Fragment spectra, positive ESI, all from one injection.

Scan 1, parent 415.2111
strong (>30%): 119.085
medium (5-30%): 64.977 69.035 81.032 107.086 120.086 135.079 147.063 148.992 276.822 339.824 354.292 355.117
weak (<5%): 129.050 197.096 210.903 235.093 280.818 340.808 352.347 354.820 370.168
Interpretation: Ion C24H31O6+, likely [M+H]+ of C24H30O6; structure open. (p = 0.80).
Ranked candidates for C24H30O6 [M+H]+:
- Austinoneol, C=C1C2(C)CC3=C(C)C4(C=CC(=O)OC4(C)C)CCC3(C)C1(C(=O)OC)C(=O)C2O: 0.14
- Dimethyldibenzylidene sorbitol, Cc1ccc(C2OC3COC(c4ccc(C)c(C)c4)OC3C(C(O)CO)O2)cc1C: 0.03
- other: 0.83

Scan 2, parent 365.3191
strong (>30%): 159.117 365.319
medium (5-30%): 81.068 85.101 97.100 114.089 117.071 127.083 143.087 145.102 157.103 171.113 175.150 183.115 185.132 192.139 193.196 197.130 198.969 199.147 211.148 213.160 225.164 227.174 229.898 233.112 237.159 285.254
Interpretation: Small ions: 159.117 C12H15+, 117.071 C9H9+, 97.100 C7H13+, 85.101 C6H13+.

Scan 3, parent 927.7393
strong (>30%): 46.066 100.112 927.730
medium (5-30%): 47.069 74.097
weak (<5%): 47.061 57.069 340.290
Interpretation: Small ions: 100.112 C6H14N+, 74.097 C4H12N+, 46.066 C2H8N+.

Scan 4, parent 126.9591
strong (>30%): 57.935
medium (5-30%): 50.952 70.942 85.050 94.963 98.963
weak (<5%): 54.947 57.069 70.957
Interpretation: Likely inorganic or metal-containing ion. (p = 0.80).

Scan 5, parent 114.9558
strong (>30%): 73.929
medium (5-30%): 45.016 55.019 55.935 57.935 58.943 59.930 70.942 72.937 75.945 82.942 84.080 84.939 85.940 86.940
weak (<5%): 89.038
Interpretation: Likely inorganic or metal-containing ion. (p = 0.80).

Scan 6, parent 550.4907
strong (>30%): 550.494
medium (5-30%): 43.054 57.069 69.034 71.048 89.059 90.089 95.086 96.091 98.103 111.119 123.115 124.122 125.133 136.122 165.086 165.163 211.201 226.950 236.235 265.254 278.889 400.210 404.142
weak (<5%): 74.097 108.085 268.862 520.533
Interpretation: Small ions: 125.133 C9H17+, 95.086 C7H11+, 89.059 C4H9O2+, 74.097 C4H12N+, 57.069 C4H9+, 43.054 C3H7+. Often a marker: 89.059 (polyethylene glycol unit); isomers are possible.

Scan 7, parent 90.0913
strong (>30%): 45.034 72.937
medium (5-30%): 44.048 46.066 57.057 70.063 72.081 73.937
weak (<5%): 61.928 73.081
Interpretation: Neutral losses: H2O to 72.081, C2H7N to 45.034. Ion C4H12NO+, likely [M+H]+ of C4H11NO; structure open. Much of the strong signal is not assigned to this ion.

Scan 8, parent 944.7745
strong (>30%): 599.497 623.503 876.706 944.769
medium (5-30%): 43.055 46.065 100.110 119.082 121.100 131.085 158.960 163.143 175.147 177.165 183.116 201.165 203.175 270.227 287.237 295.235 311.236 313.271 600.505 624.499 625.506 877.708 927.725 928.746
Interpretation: Neutral losses: C5H8 to 876.706. Best ion formula, uncertain: C61H102NO6+. Likely class: Glycerolipids. (p = 0.74).

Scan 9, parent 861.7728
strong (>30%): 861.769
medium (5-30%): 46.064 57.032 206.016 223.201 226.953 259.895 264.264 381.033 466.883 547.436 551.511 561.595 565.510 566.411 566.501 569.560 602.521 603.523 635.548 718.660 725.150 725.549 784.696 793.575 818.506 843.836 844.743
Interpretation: Neutral losses: NH3 to 844.743. Small ions: 57.032 C3H5O+, 46.064 C2H8N+.

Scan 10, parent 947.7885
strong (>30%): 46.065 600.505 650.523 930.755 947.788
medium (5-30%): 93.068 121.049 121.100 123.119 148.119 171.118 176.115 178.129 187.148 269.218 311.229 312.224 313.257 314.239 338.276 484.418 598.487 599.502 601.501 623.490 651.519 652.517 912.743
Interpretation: Best ion formula, uncertain: C61H104NO6+. Likely class: Glycerolipids. What was isolated is the M+1 isotope of that ion. (p = 0.86).

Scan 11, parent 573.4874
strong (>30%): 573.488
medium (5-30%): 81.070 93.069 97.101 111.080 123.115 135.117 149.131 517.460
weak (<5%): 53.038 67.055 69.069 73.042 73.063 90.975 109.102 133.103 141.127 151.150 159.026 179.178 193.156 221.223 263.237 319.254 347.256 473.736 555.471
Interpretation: Best ion formula, uncertain: C37H65O4+. (p = 0.57).

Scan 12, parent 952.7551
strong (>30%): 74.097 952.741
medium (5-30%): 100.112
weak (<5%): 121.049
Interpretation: Small ions: 100.112 C6H14N+, 74.097 C4H12N+.

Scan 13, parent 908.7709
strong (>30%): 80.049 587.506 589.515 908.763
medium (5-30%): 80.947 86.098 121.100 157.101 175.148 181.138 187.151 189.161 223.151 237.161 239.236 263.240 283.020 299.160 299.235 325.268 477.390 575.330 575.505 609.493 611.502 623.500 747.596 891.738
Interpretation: Best ion formula, uncertain: C58H102NO6+. Likely class: Glycerolipids. (p = 0.84).

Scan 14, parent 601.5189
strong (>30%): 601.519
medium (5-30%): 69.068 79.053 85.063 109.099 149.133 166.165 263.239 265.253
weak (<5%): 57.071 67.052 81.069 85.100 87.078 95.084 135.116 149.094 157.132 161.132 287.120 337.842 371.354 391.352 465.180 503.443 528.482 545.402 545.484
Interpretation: Best ion formula, uncertain: C39H69O4+. This scan alone may not settle the call.

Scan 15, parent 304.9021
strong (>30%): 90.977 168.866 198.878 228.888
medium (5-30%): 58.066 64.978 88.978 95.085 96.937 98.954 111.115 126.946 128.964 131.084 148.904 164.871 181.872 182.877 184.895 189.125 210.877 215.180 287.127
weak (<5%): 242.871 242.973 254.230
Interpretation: Likely inorganic or metal-containing ion. (p = 0.80).

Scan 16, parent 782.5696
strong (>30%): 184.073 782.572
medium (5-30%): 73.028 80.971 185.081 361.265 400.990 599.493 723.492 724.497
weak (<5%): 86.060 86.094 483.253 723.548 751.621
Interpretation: Small ions: 73.028 C3H5O2+. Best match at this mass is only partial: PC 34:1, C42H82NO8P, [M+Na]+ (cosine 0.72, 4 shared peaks).

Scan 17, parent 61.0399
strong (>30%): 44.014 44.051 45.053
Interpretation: Neutral losses: NH3 to 44.014. Best ion formula, uncertain: CH5N2O+. (p = 0.55).
Ranked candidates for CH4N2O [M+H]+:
- Urea, NC(N)=O: 0.45
- other: 0.55

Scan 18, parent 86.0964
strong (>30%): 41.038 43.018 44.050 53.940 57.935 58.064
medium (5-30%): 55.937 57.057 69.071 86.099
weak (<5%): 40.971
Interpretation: Neutral losses: NH3 to 69.071, C2H4 to 58.064, C3H6 to 44.050, C2H7N to 41.038. Ion C5H12N+, likely [M+H]+ of C5H11N; structure open. (p = 0.89).

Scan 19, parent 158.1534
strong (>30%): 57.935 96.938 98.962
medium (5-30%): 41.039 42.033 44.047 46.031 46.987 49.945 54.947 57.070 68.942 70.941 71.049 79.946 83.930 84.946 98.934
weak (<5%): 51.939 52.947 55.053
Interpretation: Best ion formula, uncertain: C9H20NO+. The call may need more than this one scan. Much of the strong signal is not assigned to this ion.

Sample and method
Species: Homo sapiens
Instrument: 6545 Q-TOF LC/MS
Study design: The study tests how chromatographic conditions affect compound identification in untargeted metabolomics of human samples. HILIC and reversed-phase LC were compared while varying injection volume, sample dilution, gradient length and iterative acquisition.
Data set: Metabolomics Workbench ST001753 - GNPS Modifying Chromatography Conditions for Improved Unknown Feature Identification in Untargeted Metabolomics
Tags: GNPS
Accession: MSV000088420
